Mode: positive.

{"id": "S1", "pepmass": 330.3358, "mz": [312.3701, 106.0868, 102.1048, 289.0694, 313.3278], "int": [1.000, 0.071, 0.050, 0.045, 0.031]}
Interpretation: Best ion formula, uncertain: C20H44NO2+. Much of the strong signal is not assigned to this ion. RT 60.7 min. CE 35.

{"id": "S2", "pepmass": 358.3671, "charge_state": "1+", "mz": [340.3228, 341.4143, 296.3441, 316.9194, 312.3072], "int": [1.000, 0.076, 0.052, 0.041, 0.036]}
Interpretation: Best ion formula, uncertain: C22H48NO2+. Much of the strong signal is not assigned to this ion. RT 60.8 min. CE 35.

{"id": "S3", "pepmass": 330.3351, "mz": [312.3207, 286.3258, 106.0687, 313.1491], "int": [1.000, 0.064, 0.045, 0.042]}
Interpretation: Best ion formula, uncertain: C20H44NO2+. A better scan would help confirm this. RT 60.8 min. CE 35.

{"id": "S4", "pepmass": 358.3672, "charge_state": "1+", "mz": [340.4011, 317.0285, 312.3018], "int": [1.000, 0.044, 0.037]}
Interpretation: Best ion formula, uncertain: C22H48NO2+. Much of the strong signal is not assigned to this ion. RT 60.8 min. CE 35.

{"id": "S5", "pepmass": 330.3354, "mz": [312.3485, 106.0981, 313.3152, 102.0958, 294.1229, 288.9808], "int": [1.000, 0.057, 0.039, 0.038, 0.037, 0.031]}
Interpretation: Best ion formula, uncertain: C20H44NO2+. A better scan would help confirm this. Much of the strong signal is not assigned to this ion. RT 61.2 min. CE 35.

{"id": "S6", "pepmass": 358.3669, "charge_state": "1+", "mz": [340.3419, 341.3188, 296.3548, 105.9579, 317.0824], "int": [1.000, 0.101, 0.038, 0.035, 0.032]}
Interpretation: Best ion formula, uncertain: C22H48NO2+. A better scan would help confirm this. Much of the strong signal is not assigned to this ion. RT 61.2 min. CE 35.

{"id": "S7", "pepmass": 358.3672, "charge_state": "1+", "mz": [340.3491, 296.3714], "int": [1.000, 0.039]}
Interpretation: Best ion formula, uncertain: C22H48NO2+. Much of the strong signal is not assigned to this ion. RT 61.3 min. CE 35.

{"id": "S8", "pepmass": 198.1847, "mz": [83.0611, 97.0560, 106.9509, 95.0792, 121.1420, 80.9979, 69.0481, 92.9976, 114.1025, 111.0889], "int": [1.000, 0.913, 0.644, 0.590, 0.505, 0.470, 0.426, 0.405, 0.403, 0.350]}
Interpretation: Best ion formula, uncertain: C12H24NO+. A better scan would help confirm this. Much of the strong signal is not assigned to this ion. RT 61.5 min. CE 35.

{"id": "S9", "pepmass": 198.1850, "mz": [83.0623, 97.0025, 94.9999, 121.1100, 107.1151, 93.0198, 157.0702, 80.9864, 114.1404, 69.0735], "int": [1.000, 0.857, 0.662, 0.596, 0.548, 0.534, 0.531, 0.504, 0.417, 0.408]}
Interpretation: Best ion formula, uncertain: C12H24NO+. Much of the strong signal is not assigned to this ion. RT 61.5 min. CE 35.

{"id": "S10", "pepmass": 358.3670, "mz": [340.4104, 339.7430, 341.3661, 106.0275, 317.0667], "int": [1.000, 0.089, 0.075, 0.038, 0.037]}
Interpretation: Best ion formula, uncertain: C22H48NO2+. Much of the strong signal is not assigned to this ion. RT 61.7 min. CE 35.

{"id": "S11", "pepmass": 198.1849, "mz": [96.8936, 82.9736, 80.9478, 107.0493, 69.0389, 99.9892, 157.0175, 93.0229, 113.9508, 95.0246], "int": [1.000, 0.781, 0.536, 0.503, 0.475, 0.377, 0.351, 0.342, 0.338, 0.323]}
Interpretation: Best ion formula, uncertain: C12H24NO+. Much of the strong signal is not assigned to this ion. RT 61.9 min. CE 35.

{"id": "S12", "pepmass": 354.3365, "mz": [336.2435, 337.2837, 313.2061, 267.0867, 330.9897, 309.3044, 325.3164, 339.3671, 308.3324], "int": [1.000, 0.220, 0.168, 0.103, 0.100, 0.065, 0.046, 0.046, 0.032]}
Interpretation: Best ion formula, uncertain: C22H44NO2+. Much of the strong signal is not assigned to this ion. RT 61.9 min. CE 35.

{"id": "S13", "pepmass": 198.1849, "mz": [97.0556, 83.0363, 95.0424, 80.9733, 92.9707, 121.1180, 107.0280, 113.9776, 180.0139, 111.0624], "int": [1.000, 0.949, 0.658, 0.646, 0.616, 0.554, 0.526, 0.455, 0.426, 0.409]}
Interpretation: Best ion formula, uncertain: C12H24NO+. Much of the strong signal is not assigned to this ion. RT 62.0 min. CE 35.

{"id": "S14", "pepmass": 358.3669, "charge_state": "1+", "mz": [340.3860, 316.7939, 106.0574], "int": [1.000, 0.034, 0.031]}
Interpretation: Best ion formula, uncertain: C22H48NO2+. A better scan would help confirm this. Much of the strong signal is not assigned to this ion. RT 62.1 min. CE 35.

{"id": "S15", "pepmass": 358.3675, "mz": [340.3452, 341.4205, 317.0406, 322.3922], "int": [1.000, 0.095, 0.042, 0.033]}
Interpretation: Best ion formula, uncertain: C22H48NO2+. Much of the strong signal is not assigned to this ion. RT 62.1 min. CE 35.

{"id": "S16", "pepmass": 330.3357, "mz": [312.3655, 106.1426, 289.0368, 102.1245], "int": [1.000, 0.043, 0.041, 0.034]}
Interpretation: Best ion formula, uncertain: C20H44NO2+. Much of the strong signal is not assigned to this ion. RT 62.3 min. CE 35.

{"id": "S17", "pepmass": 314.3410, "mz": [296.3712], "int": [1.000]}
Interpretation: The ion is C20H44NO+. A better scan would help confirm this. Much of the strong signal is not assigned to this ion. RT 62.3 min. CE 35.

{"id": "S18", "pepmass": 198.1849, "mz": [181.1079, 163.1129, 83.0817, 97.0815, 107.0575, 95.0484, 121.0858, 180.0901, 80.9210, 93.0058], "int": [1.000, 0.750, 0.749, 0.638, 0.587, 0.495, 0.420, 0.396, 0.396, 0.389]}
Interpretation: Best ion formula, uncertain: C12H24NO+. Much of the strong signal is not assigned to this ion. The spectrum may be mixed. RT 62.3 min. CE 35.

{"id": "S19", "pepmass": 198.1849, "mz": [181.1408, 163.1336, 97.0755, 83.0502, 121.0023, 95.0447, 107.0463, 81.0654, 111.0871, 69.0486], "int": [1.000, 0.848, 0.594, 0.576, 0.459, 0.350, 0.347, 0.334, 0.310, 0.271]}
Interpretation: Best ion formula, uncertain: C12H24NO+. Much of the strong signal is not assigned to this ion. RT 62.4 min. CE 35.

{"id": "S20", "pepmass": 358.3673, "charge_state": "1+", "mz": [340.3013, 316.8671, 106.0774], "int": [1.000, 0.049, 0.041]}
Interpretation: Best ion formula, uncertain: C22H48NO2+. Much of the strong signal is not assigned to this ion. RT 62.6 min. CE 35.

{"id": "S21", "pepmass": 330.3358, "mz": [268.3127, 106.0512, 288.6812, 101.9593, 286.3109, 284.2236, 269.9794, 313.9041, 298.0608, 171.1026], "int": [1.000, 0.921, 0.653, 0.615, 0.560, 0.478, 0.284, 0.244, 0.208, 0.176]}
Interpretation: Best ion formula, uncertain: C20H44NO2+. Much of the strong signal is not assigned to this ion. RT 62.6 min. CE 35.

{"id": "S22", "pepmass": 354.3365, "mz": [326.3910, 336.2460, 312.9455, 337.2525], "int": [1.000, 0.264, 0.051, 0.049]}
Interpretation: Best ion formula, uncertain: C22H44NO2+. Much of the strong signal is not assigned to this ion. RT 62.7 min. CE 35.

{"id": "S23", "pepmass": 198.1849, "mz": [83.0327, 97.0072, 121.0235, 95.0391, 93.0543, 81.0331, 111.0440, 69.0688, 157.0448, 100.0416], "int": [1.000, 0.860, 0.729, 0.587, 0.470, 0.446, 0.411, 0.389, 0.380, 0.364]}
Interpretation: No confident match or formula. RT 62.8 min. CE 35.

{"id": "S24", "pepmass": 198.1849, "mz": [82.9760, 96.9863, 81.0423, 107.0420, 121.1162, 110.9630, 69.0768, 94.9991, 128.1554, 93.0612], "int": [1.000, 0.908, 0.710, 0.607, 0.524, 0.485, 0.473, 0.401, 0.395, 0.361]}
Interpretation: No confident match or formula. The spectrum may be mixed. RT 62.8 min. CE 35.

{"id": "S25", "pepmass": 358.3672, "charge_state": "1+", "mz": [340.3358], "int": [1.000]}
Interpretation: Best ion formula, uncertain: C22H48NO2+. RT 63.0 min. CE 35.

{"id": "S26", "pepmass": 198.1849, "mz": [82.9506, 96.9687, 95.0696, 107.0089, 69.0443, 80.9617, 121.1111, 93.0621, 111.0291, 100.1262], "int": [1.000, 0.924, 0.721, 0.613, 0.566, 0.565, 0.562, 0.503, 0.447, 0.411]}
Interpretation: Best ion formula, uncertain: C12H24NO+. Much of the strong signal is not assigned to this ion. RT 63.2 min. CE 35.

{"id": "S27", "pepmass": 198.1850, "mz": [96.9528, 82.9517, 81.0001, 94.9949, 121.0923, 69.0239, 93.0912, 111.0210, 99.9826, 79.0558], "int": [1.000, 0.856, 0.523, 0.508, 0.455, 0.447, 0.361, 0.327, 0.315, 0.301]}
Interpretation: Best ion formula, uncertain: C12H24NO+. Much of the strong signal is not assigned to this ion. RT 63.3 min. CE 35.

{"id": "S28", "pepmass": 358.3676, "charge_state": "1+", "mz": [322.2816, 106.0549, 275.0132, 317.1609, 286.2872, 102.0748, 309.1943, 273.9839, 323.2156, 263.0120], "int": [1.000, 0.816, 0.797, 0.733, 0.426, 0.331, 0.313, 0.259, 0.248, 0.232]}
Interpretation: Best ion formula, uncertain: C22H48NO2+. Much of the strong signal is not assigned to this ion. RT 63.5 min. CE 35.

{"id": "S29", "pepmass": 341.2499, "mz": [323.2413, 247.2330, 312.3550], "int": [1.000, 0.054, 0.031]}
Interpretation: Candidate ion formulas, none certain: C20H37O2S+ 0.12. RT 63.6 min. CE 35.

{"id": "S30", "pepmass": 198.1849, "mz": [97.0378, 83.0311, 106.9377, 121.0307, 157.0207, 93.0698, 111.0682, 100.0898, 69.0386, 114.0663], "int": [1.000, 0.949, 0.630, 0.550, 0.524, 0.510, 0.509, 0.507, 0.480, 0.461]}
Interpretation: Best ion formula, uncertain: C12H24NO+. Much of the strong signal is not assigned to this ion. RT 63.6 min. CE 35.

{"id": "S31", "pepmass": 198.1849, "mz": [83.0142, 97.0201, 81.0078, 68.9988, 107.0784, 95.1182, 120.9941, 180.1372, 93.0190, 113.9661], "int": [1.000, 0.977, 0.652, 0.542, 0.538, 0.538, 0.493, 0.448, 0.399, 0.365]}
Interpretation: Best ion formula, uncertain: C12H24NO+. Much of the strong signal is not assigned to this ion. RT 63.7 min. CE 35.

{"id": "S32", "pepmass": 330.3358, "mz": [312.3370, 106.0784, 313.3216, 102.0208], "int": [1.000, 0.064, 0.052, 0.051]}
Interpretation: Best ion formula, uncertain: C20H44NO2+. Much of the strong signal is not assigned to this ion. RT 63.9 min. CE 35.

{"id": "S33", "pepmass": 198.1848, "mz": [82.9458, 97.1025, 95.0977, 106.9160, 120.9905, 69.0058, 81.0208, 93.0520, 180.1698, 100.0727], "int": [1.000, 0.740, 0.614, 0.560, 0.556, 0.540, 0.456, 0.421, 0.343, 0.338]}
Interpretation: Best ion formula, uncertain: C12H24NO+. Much of the strong signal is not assigned to this ion. RT 64.1 min. CE 35.

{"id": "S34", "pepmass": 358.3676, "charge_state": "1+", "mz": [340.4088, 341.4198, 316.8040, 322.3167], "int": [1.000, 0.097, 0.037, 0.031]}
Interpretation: Best ion formula, uncertain: C22H48NO2+. Much of the strong signal is not assigned to this ion. RT 64.3 min. CE 35.

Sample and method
Acquired on: LTQ-FT (Thermo Fisher Scientific)
Sample metadata: blank injection
Data set: LC-MS analysis of parsley
